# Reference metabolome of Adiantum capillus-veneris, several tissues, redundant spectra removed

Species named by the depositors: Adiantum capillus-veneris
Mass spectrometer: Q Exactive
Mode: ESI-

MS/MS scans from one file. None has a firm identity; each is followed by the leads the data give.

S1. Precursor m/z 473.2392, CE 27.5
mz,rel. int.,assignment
59.0138,100,C2H3O2-
179.0344,1,
269.1418,1,
293.1412,1,
314.1047,1,
473.2414,2,C23H37O10- precursor
Annotation: Best ion formula, uncertain: C23H37O10-. (p = 0.89)

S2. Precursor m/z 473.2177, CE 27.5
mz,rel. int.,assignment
59.0138,100,C2H3O2-
60.0174,1,
61.9882,2,
78.9591,17,
96.9699,1,
134.0373,1,
152.9958,36,
171.0061,1,
181.0497,1,
429.0447,1,
Annotation: Best ion formula, uncertain: C26H33O8-. (p = 0.53)

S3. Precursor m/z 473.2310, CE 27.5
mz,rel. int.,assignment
59.0138,2,
61.9883,1,
78.9590,54,O3P-
96.9696,7,H2O4P-
135.0450,1,
150.9801,2,
152.9958,100,C3H6O5P-
153.9992,2,
171.0062,5,C3H8O6P-
473.2332,7,C23H38O8P- precursor
Annotation: Tentatively the lipid LPA 20:4;O (C23H39O8P, [M-H]-). (p = 0.86)
